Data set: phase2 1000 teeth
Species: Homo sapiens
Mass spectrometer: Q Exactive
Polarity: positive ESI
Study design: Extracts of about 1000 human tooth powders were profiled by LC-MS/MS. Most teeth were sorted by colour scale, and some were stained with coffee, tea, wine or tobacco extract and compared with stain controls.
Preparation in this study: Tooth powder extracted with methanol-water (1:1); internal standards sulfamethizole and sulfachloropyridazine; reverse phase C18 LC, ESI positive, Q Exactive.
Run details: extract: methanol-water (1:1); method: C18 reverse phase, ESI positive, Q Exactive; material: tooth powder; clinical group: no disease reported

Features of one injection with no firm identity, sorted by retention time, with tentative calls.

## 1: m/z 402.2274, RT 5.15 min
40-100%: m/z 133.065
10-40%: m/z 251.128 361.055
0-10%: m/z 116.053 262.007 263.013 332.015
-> Likely formula C23H28O5 ([M+NH4]+, ion C23H32NO5+). A better scan would help confirm this. Confidence 0.93.
Assigned peaks: 133.065 C9H9O+ | 251.128 C14H19O4+
Chance of each structure for C23H28O5 [M+NH4]+: C=C(C)C(=O)OCCOc1ccc(C(C)(C)c2ccc(OCCO)cc2)cc1 (in silico) 0.18 | none of these 0.82

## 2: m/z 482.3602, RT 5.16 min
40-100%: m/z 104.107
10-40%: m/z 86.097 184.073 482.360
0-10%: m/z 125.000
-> Probably LPC O-16:0, C24H52NO6P, as [M+H]+. Confidence 0.84.
Assigned peaks: 86.097 C5H12N+ | 104.107 C5H14NO+ | 125.000 C2H6O4P+ | 184.073 C5H15NO4P+ | 482.360 C24H53NO6P+ precursor

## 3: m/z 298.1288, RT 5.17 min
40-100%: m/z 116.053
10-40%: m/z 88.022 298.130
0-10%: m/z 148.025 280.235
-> Best ion formula, uncertain: C15H24NOS2+. Confidence 0.51.
Assigned peaks: 88.022 C3H6NS+ | 116.053 C5H10NS+ | 148.025 C5H10NS2+ | 298.130 C15H24NOS2+ precursor

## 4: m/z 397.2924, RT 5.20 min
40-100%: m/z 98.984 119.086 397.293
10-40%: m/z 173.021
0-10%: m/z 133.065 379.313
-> Best ion formula, uncertain: C21H42NaO5+. Another ion of the same compound would help confirm this. Confidence 0.60.
Assigned peaks: 119.086 C9H11+ | 133.065 C9H9O+ | 397.293 C21H42NaO5+ precursor

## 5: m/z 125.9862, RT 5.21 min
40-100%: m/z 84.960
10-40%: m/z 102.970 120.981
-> Probably not a sample metabolite as such: calcium adduct ion, CaC3H4NO2+. Confidence 0.65.

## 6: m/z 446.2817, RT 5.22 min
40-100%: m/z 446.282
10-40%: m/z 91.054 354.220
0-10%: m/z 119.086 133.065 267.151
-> Tentatively Strepthonium A, CC(C)(C)CC(C)(C)c1ccc(OCCOCC[N+](C)(C)Cc2ccccc2)c(Cl)c1 (C27H41ClNO2, [M]+). Confidence 0.65.
Assigned peaks: 91.054 C7H7+ | 119.086 C9H11+ | 133.065 C9H9O+ | 267.151 C16H24ClO+ | 354.220 C20H33ClNO2+ (C7H8 lost) | 446.282 C27H41ClNO2+ precursor
Chance of each structure for C27H41ClNO2 [M]+: Strepthonium A, CC(C)(C)CC(C)(C)c1ccc(OCCOCC[N+](C)(C)Cc2ccccc2)c(Cl)c1 0.65 | none of these 0.35

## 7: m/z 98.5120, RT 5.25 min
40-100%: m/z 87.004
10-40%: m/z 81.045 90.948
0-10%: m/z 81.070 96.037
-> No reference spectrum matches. Formula: undetermined.

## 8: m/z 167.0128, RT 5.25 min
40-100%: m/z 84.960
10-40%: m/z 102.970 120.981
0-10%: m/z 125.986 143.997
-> Reads as inorganic or metal-containing ion. Confidence 0.80.

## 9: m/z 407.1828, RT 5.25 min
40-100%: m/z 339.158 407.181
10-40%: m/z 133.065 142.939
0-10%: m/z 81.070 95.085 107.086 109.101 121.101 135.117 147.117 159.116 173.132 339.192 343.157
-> Best ion formula, uncertain: C23H28NaO5+. Likely class: Benzene and substituted derivatives. A better scan would help confirm this. Confidence 0.74.
Assigned peaks: 81.070 C6H9+ | 95.085 C7H11+ | 107.086 C8H11+ | 109.101 C8H13+ | 121.101 C9H13+ | 133.065 C9H9O+ | 407.181 C23H28NaO5+ precursor

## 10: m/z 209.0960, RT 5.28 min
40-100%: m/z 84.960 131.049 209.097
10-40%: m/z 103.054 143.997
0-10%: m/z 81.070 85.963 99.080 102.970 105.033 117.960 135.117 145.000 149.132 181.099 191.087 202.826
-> Tentatively Chalcone, O=C(C=Cc1ccccc1)c1ccccc1 (C15H12O, [M+H]+). Confidence 0.58.
Assigned peaks: 103.054 C8H7+ | 105.033 C7H5O+ | 131.049 C9H7O+ (C6H6 lost) | 209.097 C15H13O+ precursor
Chance of each structure for C15H12O [M+H]+: Chalcone, O=C(C=Cc1ccccc1)c1ccccc1 0.58 | 3,3-diphenylprop-1-en-1-one, O=C=CC(c1ccccc1)c1ccccc1 0.05 | none of these 0.37

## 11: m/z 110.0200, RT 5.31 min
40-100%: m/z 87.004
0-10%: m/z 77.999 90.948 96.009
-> Probably not a sample metabolite as such: magnesium adduct ion, MgC2H4N3O+. A better scan would help confirm this. Confidence 0.90.

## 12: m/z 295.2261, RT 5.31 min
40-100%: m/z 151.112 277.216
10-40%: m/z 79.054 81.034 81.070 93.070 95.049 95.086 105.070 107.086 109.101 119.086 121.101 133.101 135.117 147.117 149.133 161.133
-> A weak lead: FA 18:3;O, C18H30O3, [M+H]+. Confidence 0.55.
Assigned peaks: 79.054 C6H7+ | 81.034 C5H5O+ | 81.070 C6H9+ | 93.070 C7H9+ | 95.049 C6H7O+ | 95.086 C7H11+ | 105.070 C8H9+ | 107.086 C8H11+ | 109.101 C8H13+ | 119.086 C9H11+ | 121.101 C9H13+ | 133.101 C10H13+ | 135.117 C10H15+ | 147.117 C11H15+ | 149.133 C11H17+ | 151.112 C10H15O+ | 161.133 C12H17+ | 277.216 C18H29O2+ (H2O lost)

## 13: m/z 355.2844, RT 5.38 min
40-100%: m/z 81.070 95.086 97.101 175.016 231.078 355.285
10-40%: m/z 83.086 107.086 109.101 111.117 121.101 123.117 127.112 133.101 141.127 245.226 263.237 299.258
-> Best ion formula, uncertain: C21H39O4+. Confidence 0.67.
Assigned peaks: 81.070 C6H9+ | 83.086 C6H11+ | 95.086 C7H11+ | 97.101 C7H13+ | 107.086 C8H11+ | 109.101 C8H13+ | 111.117 C8H15+ | 121.101 C9H13+ | 123.117 C9H15+ | 127.112 C8H15O+ | 133.101 C10H13+ | 141.127 C9H17O+ | 245.226 C18H29+ | 263.237 C18H31O+ (C3H8O3 lost) | 299.258 C18H35O3+ (C3H4O lost) | 355.285 C21H39O4+ precursor

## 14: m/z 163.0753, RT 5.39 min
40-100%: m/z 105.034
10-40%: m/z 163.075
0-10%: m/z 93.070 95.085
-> Likely formula C10H10O2 ([M+H]+, ion C10H11O2+). Confidence 0.85.
Assigned peaks: 105.034 C7H5O+ (C3H6O lost) | 163.075 C10H11O2+ precursor
Chance of each structure for C10H10O2 [M+H]+: 5-methylidene-4-oxatricyclo[5.2.1.02,6]dec-8-en-3-one, C=C1OC(=O)C2C3C=CC(C3)C12 0.27 | Allyl benzoate, C=CCOC(=O)c1ccccc1 0.14 | Benzoylacetone, CC(=O)CC(=O)c1ccccc1 0.07 | none of these 0.52

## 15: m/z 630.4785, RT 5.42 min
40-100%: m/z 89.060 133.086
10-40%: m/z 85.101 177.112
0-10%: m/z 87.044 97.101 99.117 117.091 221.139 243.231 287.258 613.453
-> Tentatively CCCCCCCCCCCOCCOCCOCCOCCOCCOCCOCCOCCOCCOCCO or a related isomer (C31H64O11, [M+NH4]+). Likely class: Organooxygen compounds. Confidence 0.58.
Assigned peaks: 85.101 C6H13+ | 87.044 C4H7O2+ | 89.060 C4H9O2+ | 97.101 C7H13+ | 99.117 C7H15+ | 117.091 C6H13O2+ | 133.086 C6H13O3+ | 177.112 C8H17O4+ | 221.139 C10H21O5+ | 243.231 C15H31O2+ | 287.258 C17H35O3+ | 613.453 C31H65O11+ (NH3 lost)
Chance of each structure for C31H64O11 [M+NH4]+: CCCCCCCCCCCOCCOCCOCCOCCOCCOCCOCCOCCOCCOCCO 0.58 | none of these 0.42
